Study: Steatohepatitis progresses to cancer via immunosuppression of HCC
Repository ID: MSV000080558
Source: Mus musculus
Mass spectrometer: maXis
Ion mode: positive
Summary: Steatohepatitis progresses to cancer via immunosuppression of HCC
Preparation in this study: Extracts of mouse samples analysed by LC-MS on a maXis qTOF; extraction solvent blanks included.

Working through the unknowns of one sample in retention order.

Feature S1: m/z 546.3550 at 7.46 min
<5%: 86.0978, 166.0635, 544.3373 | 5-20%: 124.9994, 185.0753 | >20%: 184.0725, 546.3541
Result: Ion C28H53NO7P+, likely [M+H]+ of C28H52NO7P; structure open. Class: Glycerophospholipids.
Peak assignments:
- m/z 546.3541 C28H53NO7P+ (precursor)
- m/z 184.0725 C5H15NO4P+
- m/z 124.9994 C2H6O4P+

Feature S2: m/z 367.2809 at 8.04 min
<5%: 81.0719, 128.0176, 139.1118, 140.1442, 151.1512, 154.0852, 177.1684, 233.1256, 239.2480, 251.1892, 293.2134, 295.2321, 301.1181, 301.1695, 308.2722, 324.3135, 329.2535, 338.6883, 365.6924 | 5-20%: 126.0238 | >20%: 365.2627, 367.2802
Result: Ion formula C20H40NaO4+; adduct and structure open. Another ion of the same compound would help confirm this.

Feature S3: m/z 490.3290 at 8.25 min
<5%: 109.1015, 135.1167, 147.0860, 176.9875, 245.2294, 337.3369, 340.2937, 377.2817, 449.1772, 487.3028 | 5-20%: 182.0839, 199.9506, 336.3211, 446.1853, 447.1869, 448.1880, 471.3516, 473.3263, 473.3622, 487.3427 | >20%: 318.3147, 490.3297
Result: Tentative composition C25H49NO6P+. This scan alone may not settle the call.

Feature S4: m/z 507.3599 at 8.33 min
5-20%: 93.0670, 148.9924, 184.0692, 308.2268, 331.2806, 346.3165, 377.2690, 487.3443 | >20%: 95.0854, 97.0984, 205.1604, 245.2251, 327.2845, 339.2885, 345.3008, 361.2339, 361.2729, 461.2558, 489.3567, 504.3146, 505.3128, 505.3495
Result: By mass alone: 95.0854 C7H11+.

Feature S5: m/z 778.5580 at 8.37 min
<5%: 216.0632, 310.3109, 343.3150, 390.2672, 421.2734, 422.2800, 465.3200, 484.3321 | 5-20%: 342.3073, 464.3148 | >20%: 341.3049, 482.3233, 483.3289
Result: Tentative composition C41H81NO10P+. Class: Glycerophospholipids.
Peak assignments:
- m/z 482.3233 C23H49NO7P+
- m/z 464.3148 C23H47NO6P+
- m/z 341.3049 C21H41O3+

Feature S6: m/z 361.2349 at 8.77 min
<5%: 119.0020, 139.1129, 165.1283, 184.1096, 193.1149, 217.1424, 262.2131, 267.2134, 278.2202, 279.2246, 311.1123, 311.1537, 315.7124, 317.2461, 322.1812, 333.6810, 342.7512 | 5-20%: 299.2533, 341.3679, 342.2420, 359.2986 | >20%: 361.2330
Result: Tentative composition C20H34NaO4+. This scan alone may not settle the call.

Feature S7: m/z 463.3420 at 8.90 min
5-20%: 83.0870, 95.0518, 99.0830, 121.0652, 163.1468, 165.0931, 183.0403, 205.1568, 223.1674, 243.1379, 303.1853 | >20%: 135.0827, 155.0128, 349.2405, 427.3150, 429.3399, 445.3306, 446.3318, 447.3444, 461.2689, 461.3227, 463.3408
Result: Tentative composition C28H47O5+.

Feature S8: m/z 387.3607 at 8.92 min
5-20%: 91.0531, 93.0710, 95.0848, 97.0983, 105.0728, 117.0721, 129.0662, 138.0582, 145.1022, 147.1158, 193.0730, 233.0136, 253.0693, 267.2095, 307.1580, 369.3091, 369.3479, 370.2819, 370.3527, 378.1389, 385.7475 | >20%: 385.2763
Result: Tentative composition C27H47O+.

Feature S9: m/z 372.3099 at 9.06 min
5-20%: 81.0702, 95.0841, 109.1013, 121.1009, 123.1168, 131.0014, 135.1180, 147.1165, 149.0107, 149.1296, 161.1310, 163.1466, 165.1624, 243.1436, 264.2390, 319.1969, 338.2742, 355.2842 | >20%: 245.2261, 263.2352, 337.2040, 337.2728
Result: Ion C21H42NO4+, likely [M+NH4]+ of C21H38O4; structure open.
Peak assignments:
- m/z 355.2842 C21H39O4+ (NH3 lost)
- m/z 337.2728 C21H37O3+ (H2O + NH3 lost)
- m/z 263.2352 C18H31O+
- m/z 245.2261 C18H29+
- m/z 165.1624 C12H21+
- m/z 163.1466 C12H19+
- m/z 161.1310 C12H17+
- m/z 147.1165 C11H15+
- m/z 123.1168 C9H15+
- m/z 121.1009 C9H13+
- m/z 109.1013 C8H13+
- m/z 95.0841 C7H11+
- m/z 81.0702 C6H9+

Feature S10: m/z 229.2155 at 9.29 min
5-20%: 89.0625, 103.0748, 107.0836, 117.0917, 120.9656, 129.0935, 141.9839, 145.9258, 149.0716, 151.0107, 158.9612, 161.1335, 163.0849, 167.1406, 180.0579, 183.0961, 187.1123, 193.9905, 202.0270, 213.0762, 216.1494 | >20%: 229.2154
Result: Tentative composition C14H29O2+.

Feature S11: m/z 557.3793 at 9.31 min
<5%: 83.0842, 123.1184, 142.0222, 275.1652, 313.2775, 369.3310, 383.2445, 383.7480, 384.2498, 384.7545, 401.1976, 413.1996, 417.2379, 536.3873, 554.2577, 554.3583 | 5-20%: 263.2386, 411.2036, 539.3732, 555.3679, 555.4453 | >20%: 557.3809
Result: By mass alone: 83.0842 C6H11+.

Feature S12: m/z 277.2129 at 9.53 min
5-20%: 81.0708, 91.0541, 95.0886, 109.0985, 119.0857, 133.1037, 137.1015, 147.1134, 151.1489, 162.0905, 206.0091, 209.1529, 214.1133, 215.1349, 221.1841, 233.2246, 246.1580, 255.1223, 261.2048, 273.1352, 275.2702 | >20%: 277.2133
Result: Ion formula C16H30NaO2+; adduct and structure open. Another ion of the same compound would help confirm this.

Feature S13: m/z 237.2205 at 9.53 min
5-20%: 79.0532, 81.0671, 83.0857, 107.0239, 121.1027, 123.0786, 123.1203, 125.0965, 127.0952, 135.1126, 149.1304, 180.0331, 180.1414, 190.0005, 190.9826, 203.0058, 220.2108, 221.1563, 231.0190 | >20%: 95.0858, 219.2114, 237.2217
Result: Ion formula C16H29O+; adduct and structure open. Possibly formed in the source.

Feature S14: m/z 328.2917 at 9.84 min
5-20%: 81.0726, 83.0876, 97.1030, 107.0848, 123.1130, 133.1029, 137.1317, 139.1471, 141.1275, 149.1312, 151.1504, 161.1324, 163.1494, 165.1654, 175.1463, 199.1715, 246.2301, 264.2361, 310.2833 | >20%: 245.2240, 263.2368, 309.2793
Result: Tentative composition C20H39O3+. What was isolated is the M+1 isotope of that ion.

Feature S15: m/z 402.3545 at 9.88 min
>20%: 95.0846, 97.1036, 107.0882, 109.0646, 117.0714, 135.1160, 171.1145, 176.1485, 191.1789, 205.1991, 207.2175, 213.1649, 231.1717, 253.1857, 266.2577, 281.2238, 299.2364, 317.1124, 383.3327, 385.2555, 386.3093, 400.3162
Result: By mass alone: 135.1160 C10H15+.

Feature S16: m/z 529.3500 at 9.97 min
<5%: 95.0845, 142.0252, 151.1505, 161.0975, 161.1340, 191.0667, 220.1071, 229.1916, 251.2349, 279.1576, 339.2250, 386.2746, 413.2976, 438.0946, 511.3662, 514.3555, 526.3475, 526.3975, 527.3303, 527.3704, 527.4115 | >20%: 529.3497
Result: Tentative composition C30H50NaO6+. This scan alone may not settle the call.

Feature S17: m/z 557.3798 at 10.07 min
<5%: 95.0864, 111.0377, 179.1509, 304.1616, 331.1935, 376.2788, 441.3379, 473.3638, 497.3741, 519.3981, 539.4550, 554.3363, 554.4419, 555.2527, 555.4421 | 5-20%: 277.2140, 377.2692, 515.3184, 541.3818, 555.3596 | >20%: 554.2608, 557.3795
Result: Tentative composition C32H54NaO6+. This scan alone may not settle the call.

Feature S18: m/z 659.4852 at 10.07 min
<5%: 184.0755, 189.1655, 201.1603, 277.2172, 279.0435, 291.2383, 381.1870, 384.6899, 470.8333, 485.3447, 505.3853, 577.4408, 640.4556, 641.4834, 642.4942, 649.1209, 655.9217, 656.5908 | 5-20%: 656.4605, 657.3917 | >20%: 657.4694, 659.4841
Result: Tentative composition C40H67O7+.

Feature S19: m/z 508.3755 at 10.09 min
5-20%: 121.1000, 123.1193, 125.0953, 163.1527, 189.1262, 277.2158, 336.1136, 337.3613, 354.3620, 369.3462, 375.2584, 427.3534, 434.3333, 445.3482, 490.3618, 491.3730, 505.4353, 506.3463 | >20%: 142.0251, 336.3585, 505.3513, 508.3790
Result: Tentative composition C26H55NO6P+.

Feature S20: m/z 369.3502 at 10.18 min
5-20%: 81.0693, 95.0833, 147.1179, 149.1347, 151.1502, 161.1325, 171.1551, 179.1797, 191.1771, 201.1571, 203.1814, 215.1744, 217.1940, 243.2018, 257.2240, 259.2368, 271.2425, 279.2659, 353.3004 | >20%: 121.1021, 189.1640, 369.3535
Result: Ion formula C27H45+; adduct and structure open.

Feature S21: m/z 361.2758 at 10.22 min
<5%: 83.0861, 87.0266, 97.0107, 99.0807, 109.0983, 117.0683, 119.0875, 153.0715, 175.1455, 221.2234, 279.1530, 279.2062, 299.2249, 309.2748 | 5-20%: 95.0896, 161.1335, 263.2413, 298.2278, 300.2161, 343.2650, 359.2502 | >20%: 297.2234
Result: Candidate ion formulas, none certain: C20H41O3S+ 0.58. Top candidate: [M+H]+ of C20H40O3S. Assuming C20H41O3S+: fragments: 343.2650 C20H39O2S+, 297.2234 C18H33OS+, 119.0875 C6H15S+, 97.0107 C5H5S+, 83.0861 C6H11+. Mass differences fit H2O to 343.2650.

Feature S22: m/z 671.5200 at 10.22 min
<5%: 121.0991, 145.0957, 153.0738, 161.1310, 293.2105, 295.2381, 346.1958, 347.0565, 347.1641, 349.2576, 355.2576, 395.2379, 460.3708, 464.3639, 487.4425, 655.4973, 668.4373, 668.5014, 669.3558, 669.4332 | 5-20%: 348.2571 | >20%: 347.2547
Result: Tentative composition C40H72NaO6+. Class: Prenol lipids.
